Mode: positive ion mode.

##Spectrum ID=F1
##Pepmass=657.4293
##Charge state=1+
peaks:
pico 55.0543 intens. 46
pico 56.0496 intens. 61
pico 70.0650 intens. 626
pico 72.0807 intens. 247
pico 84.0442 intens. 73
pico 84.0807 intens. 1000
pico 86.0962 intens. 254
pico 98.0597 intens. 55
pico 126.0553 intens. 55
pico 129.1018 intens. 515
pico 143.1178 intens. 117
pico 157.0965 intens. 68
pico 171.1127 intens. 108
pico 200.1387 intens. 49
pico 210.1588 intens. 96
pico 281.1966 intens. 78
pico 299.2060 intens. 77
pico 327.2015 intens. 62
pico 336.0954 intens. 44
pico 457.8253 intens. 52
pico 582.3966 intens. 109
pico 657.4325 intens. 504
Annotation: Precursor loses C2H5NO2 to 582.3966. Fragments with one fitting formula: 171.1127 C8H15N2O2+, 143.1178 C7H15N2O+, 129.1018 C6H13N2O+, 126.0553 C6H8NO2+, 98.0597 C5H8NO+, 86.0962 C5H12N+, 84.0807 C5H10N+, 84.0442 C4H6NO+, 72.0807 C4H10N+, 70.0650 C4H8N+, 56.0496 C3H6N+. Formula: undetermined. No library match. tR 222 s.

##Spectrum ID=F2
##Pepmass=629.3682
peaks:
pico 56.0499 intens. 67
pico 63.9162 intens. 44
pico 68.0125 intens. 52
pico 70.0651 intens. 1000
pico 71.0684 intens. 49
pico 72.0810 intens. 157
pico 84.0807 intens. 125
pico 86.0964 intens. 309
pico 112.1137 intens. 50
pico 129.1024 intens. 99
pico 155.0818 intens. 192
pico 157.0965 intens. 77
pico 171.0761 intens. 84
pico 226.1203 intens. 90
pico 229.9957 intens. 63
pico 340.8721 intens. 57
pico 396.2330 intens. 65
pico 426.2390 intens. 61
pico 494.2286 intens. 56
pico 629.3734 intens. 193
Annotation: Fragments with one fitting formula: 171.0761 C7H11N2O3+, 155.0818 C7H11N2O2+, 129.1024 C6H13N2O+, 86.0964 C5H12N+, 84.0807 C5H10N+, 72.0810 C4H10N+, 70.0651 C4H8N+, 68.0125 C3H2NO+, 56.0499 C3H6N+. Tentative formulas, best first: C37H49N4O5+ (score 0.12, explains 82%). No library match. tR 238 s.

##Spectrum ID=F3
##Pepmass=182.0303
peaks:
pico 55.9345 intens. 33
pico 61.0108 intens. 462 "C2H5S+"
pico 88.0215 intens. 1000 "C3H6NS+"
pico 91.0542 intens. 43
pico 92.9826 intens. 51 "C2H5S2+"
pico 94.0649 intens. 37
pico 119.0490 intens. 30
pico 123.0440 intens. 40
pico 134.0270 intens. 313 "C4H8NO2S+"
pico 136.0757 intens. 82
pico 150.0549 intens. 264
Annotation: C5H12NO2S2+; most likely C5H11NO2S2 as [M+H]+. No structure assigned. The call may need more than this one scan. Confidence 0.70. tR 66 s.
Structure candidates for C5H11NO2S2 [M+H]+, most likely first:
CSCSCC(N)C(=O)O 0.24
CSCNC(CS)C(=O)O (in silico) 0.10
not listed 0.66

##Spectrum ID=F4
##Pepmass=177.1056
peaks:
pico 55.0546 intens. 67 "C4H7+"
pico 55.9346 intens. 153
pico 56.0499 intens. 75 "C3H6N+"
pico 57.0702 intens. 123 "C4H9+"
pico 61.0110 intens. 120 "C2H5S+"
pico 72.9372 intens. 65
pico 76.0217 intens. 81 "C2H6NS+"
pico 82.0653 intens. 47 "C5H8N+"
pico 83.0728 intens. 127
pico 86.0059 intens. 58 "C3H4NS+"
pico 90.9480 intens. 47
pico 100.0756 intens. 845 "C5H10NO+"
pico 104.0167 intens. 76 "C3H6NOS+"
pico 114.9719 intens. 86
pico 128.9512 intens. 121
pico 135.9458 intens. 48
pico 144.0844 intens. 84
pico 146.9609 intens. 145
pico 149.0237 intens. 65
pico 153.9367 intens. 39
pico 153.9561 intens. 63
pico 160.0789 intens. 1000 "C7H14NOS+"
Annotation: Ion formula probably C7H17N2OS+. Confidence 0.65. tR 243 s.

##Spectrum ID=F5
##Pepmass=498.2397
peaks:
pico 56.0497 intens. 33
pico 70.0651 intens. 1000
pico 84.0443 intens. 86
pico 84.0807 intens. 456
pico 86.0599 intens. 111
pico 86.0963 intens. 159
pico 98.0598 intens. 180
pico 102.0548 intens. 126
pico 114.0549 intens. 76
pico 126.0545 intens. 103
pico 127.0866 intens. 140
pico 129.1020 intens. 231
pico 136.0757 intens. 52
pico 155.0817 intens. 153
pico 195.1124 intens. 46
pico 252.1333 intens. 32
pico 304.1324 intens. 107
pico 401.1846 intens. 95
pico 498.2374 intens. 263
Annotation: Fragments with one fitting formula: 155.0817 C7H11N2O2+, 136.0757 C8H10NO+, 129.1020 C6H13N2O+, 127.0866 C6H11N2O+, 126.0545 C6H8NO2+, 114.0549 C5H8NO2+, 102.0548 C4H8NO2+, 98.0598 C5H8NO+, 86.0963 C5H12N+, 86.0599 C4H8NO+, 84.0807 C5H10N+, 84.0443 C4H6NO+, 70.0651 C4H8N+. Formula: undetermined. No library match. tR 209 s.

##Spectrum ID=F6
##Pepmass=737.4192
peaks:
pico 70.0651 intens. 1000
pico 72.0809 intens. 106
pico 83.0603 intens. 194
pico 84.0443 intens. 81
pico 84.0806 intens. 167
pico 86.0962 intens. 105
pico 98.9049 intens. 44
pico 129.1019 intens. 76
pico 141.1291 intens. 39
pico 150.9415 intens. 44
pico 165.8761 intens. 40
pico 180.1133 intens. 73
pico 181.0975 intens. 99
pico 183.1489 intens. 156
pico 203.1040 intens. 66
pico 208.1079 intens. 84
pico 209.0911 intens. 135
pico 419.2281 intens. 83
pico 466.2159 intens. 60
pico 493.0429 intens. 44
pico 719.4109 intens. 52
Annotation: Fragments with one fitting formula: 129.1019 C6H13N2O+, 86.0962 C5H12N+, 84.0806 C5H10N+, 84.0443 C4H6NO+, 83.0603 C4H7N2+, 72.0809 C4H10N+, 70.0651 C4H8N+. Formula: undetermined. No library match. tR 239 s.

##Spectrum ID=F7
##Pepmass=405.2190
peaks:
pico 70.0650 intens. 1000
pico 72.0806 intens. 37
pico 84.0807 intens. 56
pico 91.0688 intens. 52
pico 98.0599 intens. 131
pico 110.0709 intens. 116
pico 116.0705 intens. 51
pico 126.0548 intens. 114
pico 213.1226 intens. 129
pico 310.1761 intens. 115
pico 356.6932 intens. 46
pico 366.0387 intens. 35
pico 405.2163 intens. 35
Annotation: Fragments with one fitting formula: 126.0548 C6H8NO2+, 116.0705 C5H10NO2+, 110.0709 C5H8N3+, 98.0599 C5H8NO+, 84.0807 C5H10N+, 70.0650 C4H8N+. Formula: undetermined. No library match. tR 189 s.

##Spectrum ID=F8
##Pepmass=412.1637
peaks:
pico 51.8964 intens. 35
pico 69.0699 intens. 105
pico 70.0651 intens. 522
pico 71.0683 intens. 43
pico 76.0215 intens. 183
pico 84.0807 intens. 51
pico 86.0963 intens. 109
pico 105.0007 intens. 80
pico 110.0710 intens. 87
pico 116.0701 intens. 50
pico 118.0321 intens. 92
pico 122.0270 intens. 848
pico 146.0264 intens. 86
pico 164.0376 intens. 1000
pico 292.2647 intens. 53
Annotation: Fragments with one fitting formula: 110.0710 C5H8N3+, 86.0963 C5H12N+, 84.0807 C5H10N+, 70.0651 C4H8N+, 69.0699 C5H9+. Tentative formulas, best first: C16H30NO9S+ (score 0.10, explains 85%). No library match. tR 203 s.

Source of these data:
Organism: Mus musculus
Acquired on: Q Exactive
Preparation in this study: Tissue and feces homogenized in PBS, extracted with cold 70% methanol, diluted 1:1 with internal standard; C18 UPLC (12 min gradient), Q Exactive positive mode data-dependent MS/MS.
Genotype: Baat knockout
Material: kidney
Extract: 70% methanol
Title: BAAT knockout mouse metabolome
Keywords: Mouse, bile acid, BAAT
